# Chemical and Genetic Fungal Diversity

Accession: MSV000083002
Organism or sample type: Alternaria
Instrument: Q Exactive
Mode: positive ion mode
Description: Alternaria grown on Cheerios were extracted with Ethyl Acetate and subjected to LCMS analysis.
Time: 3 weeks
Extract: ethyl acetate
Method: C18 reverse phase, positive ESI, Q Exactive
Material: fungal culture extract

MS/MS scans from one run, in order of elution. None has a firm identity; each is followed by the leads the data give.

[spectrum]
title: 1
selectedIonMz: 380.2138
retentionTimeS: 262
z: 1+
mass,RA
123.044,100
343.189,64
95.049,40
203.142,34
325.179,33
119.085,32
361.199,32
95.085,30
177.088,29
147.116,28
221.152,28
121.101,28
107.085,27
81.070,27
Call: Ion C21H31O6+, likely [M+H]+ of C21H30O6; structure open. The selected precursor is its M+1 isotope peak. (p = 0.79)

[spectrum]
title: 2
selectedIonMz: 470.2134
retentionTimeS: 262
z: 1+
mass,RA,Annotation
470.213,100,C24H33NNaO7+ (precursor)
426.187,61,C22H29NNaO6+ loss of C2H4O
427.190,9,
363.199,2,
368.145,1,
382.161,1,
81.070,1,
123.116,1,
Call: Ion C24H33NNaO7+, likely [M+Na]+ of C24H33NO7; structure open. (p = 0.81)

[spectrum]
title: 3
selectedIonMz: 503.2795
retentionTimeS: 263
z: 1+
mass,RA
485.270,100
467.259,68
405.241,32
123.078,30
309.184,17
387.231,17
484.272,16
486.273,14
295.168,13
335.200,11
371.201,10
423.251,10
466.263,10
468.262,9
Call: Precursor loses H2O to 485.270, 2 H2O to 467.259.

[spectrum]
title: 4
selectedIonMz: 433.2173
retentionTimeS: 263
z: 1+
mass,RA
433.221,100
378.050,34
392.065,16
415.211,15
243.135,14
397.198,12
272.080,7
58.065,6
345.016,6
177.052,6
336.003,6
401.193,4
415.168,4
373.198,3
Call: Low-mass fragments fit 58.065 C3H8N+.

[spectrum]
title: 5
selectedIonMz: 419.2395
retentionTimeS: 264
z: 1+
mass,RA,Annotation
419.238,100,C22H36NaO6+ (precursor)
363.112,25,
247.166,22,C14H24NaO2+
383.217,19,
229.156,19,C14H22NaO+
401.191,14,
362.104,14,
177.052,13,C8H10NaO3+
359.219,11,C20H32NaO4+ loss of C2H4O2
401.230,9,C22H34NaO5+ loss of H2O
95.085,4,C7H11+
341.209,4,C22H29O3+ loss of H7NaO3
248.169,4,
81.070,3,C6H9+
Call: Ion C22H36NaO6+, likely [M+Na]+ of C22H36O6; structure open. (p = 0.85)

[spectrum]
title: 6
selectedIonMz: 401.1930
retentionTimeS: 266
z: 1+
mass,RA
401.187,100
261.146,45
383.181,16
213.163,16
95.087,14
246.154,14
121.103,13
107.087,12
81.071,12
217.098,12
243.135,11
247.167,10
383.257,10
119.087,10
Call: Unassigned.

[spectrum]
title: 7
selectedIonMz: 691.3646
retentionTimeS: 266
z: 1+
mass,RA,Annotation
196.094,100,C8H15NNaO3+
357.177,52,C18H26N2NaO4+
202.083,14,C10H13NNaO2+
358.181,6,
197.097,5,
156.078,3,
134.096,1,
Call: Tentative composition C36H52N4NaO8+. (p = 0.67)

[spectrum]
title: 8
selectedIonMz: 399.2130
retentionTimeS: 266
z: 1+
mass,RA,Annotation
399.214,100,C22H32NaO5+ (precursor)
245.151,84,C14H22NaO2+
259.130,14,C14H20NaO3+
177.052,13,C8H10NaO3+
246.154,8,
227.140,7,C14H20NaO+
215.140,6,C13H20NaO+
151.036,4,C6H8NaO3+
193.047,3,
163.036,3,
243.135,2,
260.134,2,
337.159,2,
381.204,2,
Call: Ion C22H32NaO5+, likely [M+Na]+ of C22H32O5; structure open. (p = 0.89)

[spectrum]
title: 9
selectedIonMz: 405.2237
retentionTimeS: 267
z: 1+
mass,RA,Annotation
405.224,100,C21H34NaO6+ (precursor)
359.218,21,C20H32NaO4+ loss of CH2O2
387.214,4,C21H32NaO5+ loss of H2O
387.176,3,
265.177,3,C14H26NaO3+
360.222,3,
327.194,2,C21H27O3+ loss of H7NaO3
187.148,2,C14H19+
145.101,2,C11H13+
247.167,2,C14H24NaO2+
386.200,1,
229.157,1,
369.204,1,
109.101,1,C8H13+
Call: Tentative composition C21H34NaO6+. A better scan would help confirm this. (p = 0.86)

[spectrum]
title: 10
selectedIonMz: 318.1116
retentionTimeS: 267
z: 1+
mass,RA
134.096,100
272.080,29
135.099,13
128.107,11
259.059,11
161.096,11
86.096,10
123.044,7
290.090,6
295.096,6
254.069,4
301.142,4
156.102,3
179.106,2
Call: Low-mass fragments fit 134.096 C9H12N+, 128.107 C7H14NO+, 123.044 C7H7O2+, 86.096 C5H12N+. Ranked ion formulas (unconfirmed): C20H16NO3+ (score 0.46, explains 51%).

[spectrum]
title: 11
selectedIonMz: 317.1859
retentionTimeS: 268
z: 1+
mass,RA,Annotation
134.096,100,C9H12N+
272.080,14,
128.107,11,C7H14NO+
86.096,8,C5H12N+
123.044,7,C7H7O2+
135.100,5,
267.137,4,
290.090,3,
156.102,3,
275.070,3,
161.096,3,
225.126,3,
299.069,2,
285.148,2,
Call: Tentative composition C18H25N2O3+. (p = 0.89).
Structure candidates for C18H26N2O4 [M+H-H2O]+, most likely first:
- Simplicilliumtide H, CCC(C)C(NC(C)=O)C(=O)N(C)C(Cc1ccccc1)C(=O)O: 34%
- CC(=O)NC(CC(C)C)C(=O)N(C)C(Cc1ccccc1)C(=O)O (in silico): 6%
- none of these: 60%

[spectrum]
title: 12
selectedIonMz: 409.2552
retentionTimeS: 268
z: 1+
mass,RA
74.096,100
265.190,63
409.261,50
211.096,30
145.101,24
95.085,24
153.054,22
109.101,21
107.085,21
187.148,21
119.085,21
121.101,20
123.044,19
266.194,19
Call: Low-mass fragments fit 153.054 C8H9O3+, 145.101 C11H13+, 123.044 C7H7O2+, 119.085 C9H11+, 109.101 C8H13+, 107.085 C8H11+, 95.085 C7H11+, 74.096 C4H12N+.

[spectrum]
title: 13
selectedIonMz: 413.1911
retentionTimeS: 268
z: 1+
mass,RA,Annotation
413.192,100,C22H30NaO6+ (precursor)
259.130,22,C14H20NaO3+
177.052,8,C8H10NaO3+
241.119,4,C14H18NaO2+
260.134,2,
247.166,1,
353.171,1,
381.185,1,
395.186,1,
Call: Ion C22H30NaO6+, likely [M+Na]+ of C22H30O6; structure open. (p = 0.83)

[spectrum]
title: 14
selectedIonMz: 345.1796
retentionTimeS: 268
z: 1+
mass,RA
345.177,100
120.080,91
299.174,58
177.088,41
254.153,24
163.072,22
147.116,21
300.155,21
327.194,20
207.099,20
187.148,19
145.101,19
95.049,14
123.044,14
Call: Precursor loses CH2O2 to 299.174. Low-mass fragments fit 147.116 C11H15+, 145.101 C11H13+, 123.044 C7H7O2+, 120.080 C8H10N+, 95.049 C6H7O+. Often a marker: 120.080 (phenylalanine immonium); isomers are possible.

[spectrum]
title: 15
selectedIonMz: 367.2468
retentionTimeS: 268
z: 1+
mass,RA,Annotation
330.213,100,
125.096,63,C8H13O+
348.224,56,
190.167,51,
71.013,42,C3H3O2+
123.044,41,C7H7O2+
121.101,36,
331.220,35,
109.101,35,C8H13+
119.085,35,C9H11+
107.085,32,C8H11+
312.203,31,
261.221,31,C18H29O+
187.148,31,C14H19+
Call: Ion C21H35O5+, likely [M+H]+ of C21H34O5; structure open. (p = 0.75)

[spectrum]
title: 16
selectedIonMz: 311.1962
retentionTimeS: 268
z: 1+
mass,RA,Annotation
311.196,100,C16H27N2O4+ (precursor)
265.190,47,C15H25N2O2+ loss of CH2O2
86.096,46,C5H12N+
266.172,15,
220.169,9,C14H22NO+ loss of C2H5NO3
283.201,7,C15H27N2O3+ loss of CO
138.127,7,C9H16N+
206.117,6,C12H16NO2+
156.101,6,C8H14NO2+
198.112,5,C10H16NO3+
170.059,3,C11H8NO+
178.122,3,C11H16NO+
255.076,3,
294.169,3,C16H24NO4+ loss of NH3
Call: Ion C16H27N2O4+, likely [M+H]+ of C16H26N2O4; structure open. A better scan would help confirm this. (p = 0.71)

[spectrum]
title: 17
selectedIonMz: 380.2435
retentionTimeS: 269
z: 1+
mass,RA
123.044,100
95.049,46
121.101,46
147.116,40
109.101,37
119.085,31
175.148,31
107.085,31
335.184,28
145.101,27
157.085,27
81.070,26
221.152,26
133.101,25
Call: Low-mass fragments fit 157.085 C8H13O3+, 147.116 C11H15+, 145.101 C11H13+, 133.101 C10H13+, 123.044 C7H7O2+, 119.085 C9H11+, 109.101 C8H13+, 107.085 C8H11+, 95.049 C6H7O+, 81.070 C6H9+.

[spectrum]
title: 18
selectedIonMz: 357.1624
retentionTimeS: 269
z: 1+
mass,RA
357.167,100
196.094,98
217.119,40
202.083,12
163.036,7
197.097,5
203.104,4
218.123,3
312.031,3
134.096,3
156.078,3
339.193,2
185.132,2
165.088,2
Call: Ranked ion formulas (unconfirmed): C14H26N2NaO7+ (score 0.09, explains 85%).

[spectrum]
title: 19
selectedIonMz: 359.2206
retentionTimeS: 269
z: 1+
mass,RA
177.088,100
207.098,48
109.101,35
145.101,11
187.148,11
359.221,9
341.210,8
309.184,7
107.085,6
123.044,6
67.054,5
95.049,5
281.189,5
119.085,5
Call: Ion C22H31O4+, likely [M+H]+ of C22H30O4; structure open. Some main peaks are unassigned, so the spectrum may be mixed.

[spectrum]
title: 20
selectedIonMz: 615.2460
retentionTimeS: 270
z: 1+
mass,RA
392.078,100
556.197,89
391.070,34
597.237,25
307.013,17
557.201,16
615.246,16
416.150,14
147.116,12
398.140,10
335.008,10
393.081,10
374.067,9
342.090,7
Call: Precursor loses H2O to 597.237. Low-mass fragments fit 147.116 C11H15+. Ranked ion formulas (unconfirmed): C30H39N4O8S+ (score 0.16, explains 92%); C38H35N2O6+ (score 0.13, explains 88%).

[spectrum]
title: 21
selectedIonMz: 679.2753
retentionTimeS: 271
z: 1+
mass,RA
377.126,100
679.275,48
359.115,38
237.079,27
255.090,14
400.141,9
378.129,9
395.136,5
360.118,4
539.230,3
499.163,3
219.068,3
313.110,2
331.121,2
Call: Ranked ion formulas (unconfirmed): C33H44N4NaO8S+ (score 0.10, explains 100%).

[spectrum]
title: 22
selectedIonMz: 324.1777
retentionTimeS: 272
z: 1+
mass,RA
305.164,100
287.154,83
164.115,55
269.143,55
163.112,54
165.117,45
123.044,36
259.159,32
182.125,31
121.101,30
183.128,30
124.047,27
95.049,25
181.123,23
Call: Tentative composition C15H27NNaO5+. A better scan would help confirm this. Some main peaks are unassigned, so the spectrum may be mixed.

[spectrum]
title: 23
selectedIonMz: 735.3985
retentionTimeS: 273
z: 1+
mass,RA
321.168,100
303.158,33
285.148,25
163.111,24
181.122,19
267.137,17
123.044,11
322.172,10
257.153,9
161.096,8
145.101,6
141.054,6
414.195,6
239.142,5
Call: Low-mass fragments fit 163.111 C11H15O+, 145.101 C11H13+, 141.054 C7H9O3+, 123.044 C7H7O2+.

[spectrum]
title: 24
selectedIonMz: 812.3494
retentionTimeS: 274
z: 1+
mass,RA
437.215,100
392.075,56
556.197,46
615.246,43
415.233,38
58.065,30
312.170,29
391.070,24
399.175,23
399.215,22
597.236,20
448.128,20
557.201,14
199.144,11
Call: Low-mass fragments fit 58.065 C3H8N+.

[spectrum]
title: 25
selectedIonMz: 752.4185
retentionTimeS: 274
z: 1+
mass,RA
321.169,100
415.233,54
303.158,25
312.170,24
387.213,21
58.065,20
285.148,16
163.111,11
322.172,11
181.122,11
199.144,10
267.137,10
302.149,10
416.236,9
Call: Low-mass fragments fit 163.111 C11H15O+, 58.065 C3H8N+.

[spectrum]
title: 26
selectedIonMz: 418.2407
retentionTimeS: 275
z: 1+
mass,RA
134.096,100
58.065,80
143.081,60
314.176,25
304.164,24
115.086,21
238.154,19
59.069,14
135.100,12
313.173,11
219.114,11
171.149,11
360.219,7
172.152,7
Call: Low-mass fragments fit 171.149 C9H19N2O+, 143.081 C6H11N2O2+, 134.096 C9H12N+, 115.086 C5H11N2O+, 58.065 C3H8N+.

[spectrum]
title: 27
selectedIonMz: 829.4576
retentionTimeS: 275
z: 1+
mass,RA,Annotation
415.235,100,
58.065,87,C3H8N+
312.170,61,C18H22N3O2+
199.144,41,C10H19N2O2+
171.149,37,C9H19N2O+
302.149,29,C16H20N3O3+
330.180,21,C18H24N3O3+
358.211,21,C20H28N3O3+
217.096,20,C12H13N2O2+
416.239,14,
238.154,14,C12H20N3O2+
256.180,13,C16H22N3+
437.214,12,C19H29N6O6+
189.102,12,C11H13N2O+
Call: Tentative composition C44H61N8O8+. (p = 0.81)

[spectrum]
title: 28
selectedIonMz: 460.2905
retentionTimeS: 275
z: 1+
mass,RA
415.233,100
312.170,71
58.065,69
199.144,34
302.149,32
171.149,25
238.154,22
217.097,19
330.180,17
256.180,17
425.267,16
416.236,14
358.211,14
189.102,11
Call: Precursor loses C2H7N to 415.233. Low-mass fragments fit 171.149 C9H19N2O+, 58.065 C3H8N+. Ranked ion formulas (unconfirmed): C24H38N5O4+ (score 0.26, explains 86%).

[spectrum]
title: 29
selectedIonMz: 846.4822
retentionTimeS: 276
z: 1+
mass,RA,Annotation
415.232,100,
312.170,48,C18H22N3O2+
437.214,36,
439.230,31,C19H31N6O6+
432.117,28,C23H18N3O6+
449.129,22,C20H17N8O5+
302.149,20,C16H20N3O3+
199.144,19,C10H19N2O2+
392.065,18,
376.053,18,
448.127,17,C27H18N3O4+
433.182,16,C19H25N6O6+
393.068,16,
171.149,15,C9H19N2O+
Call: [2M+NH4]+ of C22H30N4O4; a weak lead is Tentoxin, CC(C)CC1NC(=O)C(C)N(C)C(=O)CNC(=O)C(=Cc2ccccc2)N(C)C1=O or something close to it. Another ion of the same compound would help confirm this. (p = 0.66)
